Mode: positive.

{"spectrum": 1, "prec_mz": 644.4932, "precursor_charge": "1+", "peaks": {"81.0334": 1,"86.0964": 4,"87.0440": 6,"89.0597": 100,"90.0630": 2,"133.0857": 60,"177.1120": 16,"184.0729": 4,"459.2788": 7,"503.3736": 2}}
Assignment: C32H70NO11+; most likely C32H66O11 as [M+NH4]+. No structure assigned. Likely class: Organooxygen compounds. (p = 0.89). Elutes at 416 s.
Candidates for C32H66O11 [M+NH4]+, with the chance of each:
  CCCCCCCCCCCCOCCOCCOCCOCCOCCOCCOCCOCCOCCOCCO (37%)
  CC(C)CC(C)CC(CC(C)C)OCCOCCOCCOCCOCCOCCOCCOCCOCCOCCO (6%)
  CCCCCCCCCCC(C)OCCOCCOCCOCCOCCOCCOCCOCCOCCOCCO (in silico) (4%)
  not listed (53%)
Peak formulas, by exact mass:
  87.0440: C4H7O2+
  89.0597: C4H9O2+
  133.0857: C6H13O3+
  177.1120: C8H17O4+
  459.2788: C20H43O11+

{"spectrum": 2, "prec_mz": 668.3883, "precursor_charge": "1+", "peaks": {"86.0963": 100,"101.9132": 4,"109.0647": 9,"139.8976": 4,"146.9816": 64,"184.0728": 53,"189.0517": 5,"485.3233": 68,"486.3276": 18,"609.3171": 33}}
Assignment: Tentative composition C33H60NNaO9P+. Elutes at 416 s.
Peak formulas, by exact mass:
  86.0963: C5H12N+
  109.0647: C7H9O+
  146.9816: C2H5NaO4P+
  609.3171: C30H51NaO9P+

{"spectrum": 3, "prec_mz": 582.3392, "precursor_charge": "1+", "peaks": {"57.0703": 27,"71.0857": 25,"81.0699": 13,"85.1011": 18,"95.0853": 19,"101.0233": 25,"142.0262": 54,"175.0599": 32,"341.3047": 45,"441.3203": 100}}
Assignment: A weak lead: PE 22:1;O2, C27H52NO10P, [M+H]+. (p = 0.89). Elutes at 416 s.
Peak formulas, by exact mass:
  57.0703: C4H9+
  71.0857: C5H11+
  81.0699: C6H9+
  85.1011: C6H13+
  95.0853: C7H11+
  101.0233: C4H5O3+
  142.0262: C2H9NO4P+
  175.0599: C7H11O5+
  341.3047: C21H41O3+
  441.3203: C25H45O6+

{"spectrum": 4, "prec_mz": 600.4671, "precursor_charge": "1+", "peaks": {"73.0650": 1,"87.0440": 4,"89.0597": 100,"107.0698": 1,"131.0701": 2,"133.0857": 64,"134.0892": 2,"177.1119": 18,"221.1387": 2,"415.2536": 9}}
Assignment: Likely Polidocanol, CCCCCCCCCCCCOCCOCCOCCOCCOCCOCCOCCOCCOCCO or a close isomer (C30H62O10, [M+NH4]+). Likely class: Organooxygen compounds. (p = 0.86). Elutes at 416 s.
Candidates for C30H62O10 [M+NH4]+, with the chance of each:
  Polidocanol, CCCCCCCCCCCCOCCOCCOCCOCCOCCOCCOCCOCCOCCO (86%)
  not listed (14%)
Peak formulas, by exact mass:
  87.0440: C4H7O2+
  89.0597: C4H9O2+
  133.0857: C6H13O3+
  177.1119: C8H17O4+
  415.2536: C18H39O10+

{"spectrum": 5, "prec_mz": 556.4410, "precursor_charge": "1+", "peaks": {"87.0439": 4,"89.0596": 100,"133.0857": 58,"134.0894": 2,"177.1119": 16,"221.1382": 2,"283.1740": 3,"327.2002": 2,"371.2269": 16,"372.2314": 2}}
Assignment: Likely Octaethylene glycol monododecyl ether, CCCCCCCCCCCCOCCOCCOCCOCCOCCOCCOCCOCCO or a close isomer (C28H58O9, [M+NH4]+). Likely class: Organooxygen compounds. (p = 0.74). Elutes at 417 s.
Candidates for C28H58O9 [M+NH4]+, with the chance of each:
  Octaethylene glycol monododecyl ether, CCCCCCCCCCCCOCCOCCOCCOCCOCCOCCOCCOCCO (74%)
  not listed (26%)
Peak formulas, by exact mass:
  87.0439: C4H7O2+
  89.0596: C4H9O2+
  133.0857: C6H13O3+
  177.1119: C8H17O4+
  371.2269: C16H35O9+

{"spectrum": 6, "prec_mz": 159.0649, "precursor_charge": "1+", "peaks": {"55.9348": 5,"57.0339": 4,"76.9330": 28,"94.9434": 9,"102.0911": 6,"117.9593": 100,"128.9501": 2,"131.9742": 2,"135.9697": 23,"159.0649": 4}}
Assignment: Likely inorganic or metal-containing ion. (p = 0.80). Elutes at 418 s.

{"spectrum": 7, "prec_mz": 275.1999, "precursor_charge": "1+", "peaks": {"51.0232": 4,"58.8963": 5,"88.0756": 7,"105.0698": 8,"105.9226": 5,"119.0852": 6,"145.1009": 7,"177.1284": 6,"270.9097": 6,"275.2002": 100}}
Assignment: C18H27O2+; most likely C18H26O2 as [M+H]+. No structure assigned. Elutes at 418 s.

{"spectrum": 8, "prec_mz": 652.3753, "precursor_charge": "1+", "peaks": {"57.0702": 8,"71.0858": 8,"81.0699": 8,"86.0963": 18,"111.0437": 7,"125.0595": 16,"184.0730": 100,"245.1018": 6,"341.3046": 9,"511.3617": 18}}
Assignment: By mass alone: 125.0595 C7H9O2+, 111.0437 C6H7O2+, 86.0963 C5H12N+, 81.0699 C6H9+, 71.0858 C5H11+, 57.0702 C4H9+. Elutes at 420 s.

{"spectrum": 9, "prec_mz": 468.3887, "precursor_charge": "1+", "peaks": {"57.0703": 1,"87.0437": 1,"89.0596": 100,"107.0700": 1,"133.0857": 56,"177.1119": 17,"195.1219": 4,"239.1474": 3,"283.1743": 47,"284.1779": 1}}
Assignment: C24H54NO7+; most likely C24H50O7 as [M+NH4]+. No structure assigned. Likely class: Organooxygen compounds. (p = 0.84). Elutes at 421 s.
Candidates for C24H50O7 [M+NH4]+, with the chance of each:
  Hexaethylene glycol monododecyl ether, CCCCCCCCCCCCOCCOCCOCCOCCOCCOCCO (38%)
  CCCCCCCCCCC(C)OCCOCCOCCOCCOCCOCCO (in silico) (5%)
  not listed (57%)
Peak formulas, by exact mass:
  195.1219: C8H19O5+
  283.1743: C12H27O7+

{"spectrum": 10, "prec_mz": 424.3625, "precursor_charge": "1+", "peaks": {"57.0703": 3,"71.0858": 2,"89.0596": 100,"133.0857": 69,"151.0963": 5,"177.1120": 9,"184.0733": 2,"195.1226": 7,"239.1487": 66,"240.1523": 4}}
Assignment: Likely Laureth-5, CCCCCCCCCCCCOCCOCCOCCOCCOCCO or a close isomer (C22H46O6, [M+NH4]+). Likely class: Organooxygen compounds. (p = 0.78). Elutes at 421 s.
Candidates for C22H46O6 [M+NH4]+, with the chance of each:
  Laureth-5, CCCCCCCCCCCCOCCOCCOCCOCCOCCO (49%)
  CCCCCCCCCCC(C)OCCOCCOCCOCCOCCO (17%)
  CCCCCCCCCC(CC)OCCOCCOCCOCCOCCO (9%)
  CCCCCCCC(CCCC)OCCOCCOCCOCCOCCO (4%)
  not listed (21%)
Peak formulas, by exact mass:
  151.0963: C6H15O4+
  195.1226: C8H19O5+
  239.1487: C10H23O6+

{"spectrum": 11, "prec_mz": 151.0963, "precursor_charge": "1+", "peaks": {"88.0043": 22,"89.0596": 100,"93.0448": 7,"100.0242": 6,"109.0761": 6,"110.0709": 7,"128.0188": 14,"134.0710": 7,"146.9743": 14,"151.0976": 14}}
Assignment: [M+H]+ of C6H14O4, probably Triethylene glycol, OCCOCCOCCO. Likely class: Organooxygen compounds. (p = 0.81). Elutes at 422 s.
Candidates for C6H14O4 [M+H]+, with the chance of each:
  Triethylene glycol, OCCOCCOCCO (81%)
  not listed (19%)
Peak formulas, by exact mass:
  89.0596: C4H9O2+ from *CCOCCO
  151.0976: C6H15O4+ precursor

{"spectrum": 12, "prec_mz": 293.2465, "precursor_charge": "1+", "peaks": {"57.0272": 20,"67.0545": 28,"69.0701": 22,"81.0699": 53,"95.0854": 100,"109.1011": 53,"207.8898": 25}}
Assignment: Probably FA 18:3 methyl ester, C19H32O2, as [M+H]+. (p = 0.71). Elutes at 424 s.
Peak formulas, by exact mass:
  67.0545: C5H7+
  69.0701: C5H9+
  81.0699: C6H9+
  95.0854: C7H11+
  109.1011: C8H13+

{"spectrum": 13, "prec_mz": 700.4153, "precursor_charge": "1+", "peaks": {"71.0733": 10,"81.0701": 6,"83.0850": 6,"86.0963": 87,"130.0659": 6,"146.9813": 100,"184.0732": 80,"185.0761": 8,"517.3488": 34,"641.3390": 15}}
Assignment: A weak lead: PC 26:2;O2, C34H64NO10P, [M+Na]+. (p = 0.82). Elutes at 424 s.
Peak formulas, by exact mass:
  81.0701: C6H9+
  83.0850: C6H11+
  86.0963: C5H12N+
  130.0659: C9H8N+
  146.9813: C2H5NaO4P+

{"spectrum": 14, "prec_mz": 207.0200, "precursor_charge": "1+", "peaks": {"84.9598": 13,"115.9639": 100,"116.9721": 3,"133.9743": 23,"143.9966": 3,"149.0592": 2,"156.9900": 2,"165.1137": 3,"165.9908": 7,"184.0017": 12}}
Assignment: Likely inorganic or metal-containing ion. (p = 0.80). Elutes at 425 s.

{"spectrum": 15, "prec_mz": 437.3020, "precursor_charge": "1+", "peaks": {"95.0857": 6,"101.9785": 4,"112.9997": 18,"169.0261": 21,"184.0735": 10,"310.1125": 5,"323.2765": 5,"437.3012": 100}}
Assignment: By mass alone: 95.0857 C7H11+. Tentative formulas, best first: C22H46O6P+ (score 0.41, explains 69%). Elutes at 426 s.

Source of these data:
Sample origin: Mus musculus
Mass spectrometer: Q Exactive
Preparation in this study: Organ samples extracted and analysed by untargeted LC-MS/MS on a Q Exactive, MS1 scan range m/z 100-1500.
Sex: female
Material: heart
Project: ABX 3D Mouse Plates 22-28
Tags: 3DMouse
